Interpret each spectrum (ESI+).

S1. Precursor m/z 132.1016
58.065(100) (C3H8N+ (loss of C3H6O2))
60.080(16) (C3H10N+ (loss of C3H4O2))
59.070(16)
56.051(9)
73.033(7)
66.045(4)
63.023(2)
102.955(2)
Result: The ion is C6H14NO2+. A better scan would help confirm this. RT = 4.0 min.
Possible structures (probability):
  0.04 (2-hydroxy-3-oxopropyl)-trimethylazanium, C[N+](C)(C)CC(O)C=O as [M]+
  0.04 acetyloxymethyl(trimethyl)azanium, CC(=O)OC[N+](C)(C)C as [M]+
  0.04 Beta-alanine betaine, C[N+](C)(C)CCC(=O)[O-] as [M]+
  0.88 none of these

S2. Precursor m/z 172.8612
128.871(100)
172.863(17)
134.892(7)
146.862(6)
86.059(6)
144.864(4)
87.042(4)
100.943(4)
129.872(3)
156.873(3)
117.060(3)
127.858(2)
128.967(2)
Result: Reads as inorganic or metal-containing ion. RT = 4.1 min

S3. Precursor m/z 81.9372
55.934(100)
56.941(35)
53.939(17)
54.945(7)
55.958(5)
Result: Reads as inorganic or metal-containing ion. RT = 4.1 min

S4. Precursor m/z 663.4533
495.262(100) (C30H40O4P+)
57.070(52) (C4H9+)
496.267(41)
327.076(37)
439.205(30) (C26H32O4P+)
551.321(29) (C34H48O4P+)
497.290(21)
148.016(15)
608.392(15)
607.377(13)
441.226(11)
315.114(10)
358.240(10)
440.206(10)
240.913(7)
546.478(7)
330.155(7)
410.245(6)
285.129(6) (C21H17O+)
324.180(6)
441.198(4)
384.140(4)
558.466(4)
383.162(4)
498.430(4)
498.268(4)
492.189(3)
380.110(3)
496.689(3)
498.793(3)
497.350(2)
Result: Ion formula probably C42H64O4P+. A better scan would help confirm this. RT = 4.0 min.
Possible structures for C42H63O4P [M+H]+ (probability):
  0.10 Tris(2,4-di-tert-butylphenyl)phosphate, CC(C)(C)c1ccc(OP(=O)(Oc2ccc(C(C)(C)C)cc2C(C)(C)C)Oc2ccc(C(C)(C)C)cc2C(C)(C)C)c(C(C)(C)C)c1
  0.04 tris(2,6-ditert-butylphenyl) phosphate, CC(C)(C)c1cccc(C(C)(C)C)c1OP(=O)(Oc1c(C(C)(C)C)cccc1C(C)(C)C)Oc1c(C(C)(C)C)cccc1C(C)(C)C
  0.86 none of these

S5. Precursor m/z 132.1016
58.065(100) (C3H8N+ dimethyliminium)
132.100(76) (C6H14NO2+ precursor)
59.072(64)
73.027(41) (C3H5O2+ (loss of C3H9N))
60.077(18)
59.060(16)
104.102(13)
91.902(10)
92.047(8)
55.016(7)
71.070(6)
104.942(6)
90.905(5)
79.019(4)
63.926(4)
108.051(2)
62.930(2)
Result: Likely Beta-alanine betaine, C[N+](C)(C)CCC(=O)[O-] or a close isomer (C6H13NO2, [M+H]+). A better scan would help confirm this. RT = 4.0 min.
Possible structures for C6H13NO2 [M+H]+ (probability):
  0.72 Beta-alanine betaine, C[N+](C)(C)CCC(=O)[O-]
  0.28 none of these

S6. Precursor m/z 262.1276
262.127(100) (C11H20NO6+ precursor)
73.029(24) (C3H5O2+)
131.035(14)
159.033(6)
104.105(5)
158.050(5)
57.033(5) (C3H5O+)
55.019(4) (C3H3O+)
157.047(3)
203.056(3) (C8H11O6+ (loss of C3H9N))
219.125(3)
90.977(2)
192.097(2)
132.036(2)
154.118(2)
58.065(1) (C3H8N+)
132.108(1)
163.004(1)
182.119(1)
218.092(1)
148.108(1)
193.005(1)
220.098(1)
Result: Ion formula probably C11H20NO6+. A better scan would help confirm this. RT = 4.0 min

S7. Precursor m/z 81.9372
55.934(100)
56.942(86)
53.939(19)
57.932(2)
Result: Reads as inorganic or metal-containing ion. RT = 4.1 min

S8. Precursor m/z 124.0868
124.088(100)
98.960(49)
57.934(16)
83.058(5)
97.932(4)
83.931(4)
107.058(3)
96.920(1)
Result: Likely formula C6H9N3 ([M+H]+, ion C6H10N3+). RT = 4.0 min

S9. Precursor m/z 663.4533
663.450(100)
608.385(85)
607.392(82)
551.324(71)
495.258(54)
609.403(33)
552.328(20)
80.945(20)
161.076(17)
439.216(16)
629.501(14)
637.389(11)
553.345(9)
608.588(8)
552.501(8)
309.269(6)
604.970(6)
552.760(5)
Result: The ion is C42H64O4P+. A better scan would help confirm this. RT = 4.0 min

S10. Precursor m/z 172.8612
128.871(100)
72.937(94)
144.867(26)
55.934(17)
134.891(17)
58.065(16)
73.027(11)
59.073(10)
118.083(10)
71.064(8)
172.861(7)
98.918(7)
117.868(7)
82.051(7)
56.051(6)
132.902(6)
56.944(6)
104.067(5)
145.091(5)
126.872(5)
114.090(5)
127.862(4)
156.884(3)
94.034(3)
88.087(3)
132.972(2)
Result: Reads as inorganic or metal-containing ion. RT = 4.1 min

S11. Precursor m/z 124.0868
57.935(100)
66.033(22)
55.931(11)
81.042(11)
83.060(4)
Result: Reads as inorganic or metal-containing ion. RT = 4.0 min

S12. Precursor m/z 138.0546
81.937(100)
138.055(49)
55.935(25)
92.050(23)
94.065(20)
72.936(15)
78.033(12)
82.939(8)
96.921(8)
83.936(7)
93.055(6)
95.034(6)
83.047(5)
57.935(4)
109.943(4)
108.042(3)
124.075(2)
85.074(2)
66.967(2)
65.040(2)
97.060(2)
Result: The ion is C7H8NO2+. A better scan would help confirm this. Some main peaks are unassigned, so the spectrum may be mixed. RT = 4.1 min

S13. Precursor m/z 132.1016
58.066(100) (C3H8N+ (loss of C3H6O2))
132.101(96) (C6H14NO2+ precursor)
59.074(58)
73.029(35) (C3H5O2+ (loss of C3H9N))
60.081(31) (C3H10N+ (loss of C3H4O2))
90.901(29)
79.941(20)
62.928(16)
77.039(10)
107.050(8)
64.926(7)
60.067(5)
116.069(5) (C5H10NO2+ (loss of CH4))
55.936(5)
Result: [M+H]+ of C6H13NO2; a weak lead is Beta-alanine betaine, C[N+](C)(C)CCC(=O)[O-] or something close to it. RT = 4.1 min.
Possible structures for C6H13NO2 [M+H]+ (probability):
  0.44 Beta-alanine betaine, C[N+](C)(C)CCC(=O)[O-]
  0.56 none of these

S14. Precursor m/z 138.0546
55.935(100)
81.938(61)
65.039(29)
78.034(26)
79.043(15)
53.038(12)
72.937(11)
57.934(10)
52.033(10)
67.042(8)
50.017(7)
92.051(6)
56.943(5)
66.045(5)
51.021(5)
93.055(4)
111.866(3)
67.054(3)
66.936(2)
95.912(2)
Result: The ion is C7H8NO2+. Some main peaks are unassigned, so the spectrum may be mixed. RT = 4.1 min

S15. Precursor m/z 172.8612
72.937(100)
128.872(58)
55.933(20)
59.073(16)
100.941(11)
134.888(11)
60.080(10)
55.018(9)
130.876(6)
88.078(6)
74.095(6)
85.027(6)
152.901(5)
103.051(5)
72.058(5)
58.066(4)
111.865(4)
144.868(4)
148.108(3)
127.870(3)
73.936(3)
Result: Reads as inorganic or metal-containing ion. RT = 4.1 min

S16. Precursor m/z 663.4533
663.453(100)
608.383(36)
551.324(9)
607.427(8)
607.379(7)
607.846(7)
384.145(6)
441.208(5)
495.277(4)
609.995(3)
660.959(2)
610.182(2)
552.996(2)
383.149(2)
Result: The ion is C42H64O4P+. A better scan would help confirm this. RT = 4.0 min

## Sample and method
Source: Antarctic bacteria
Acquired on: Agilent QTOF
Study: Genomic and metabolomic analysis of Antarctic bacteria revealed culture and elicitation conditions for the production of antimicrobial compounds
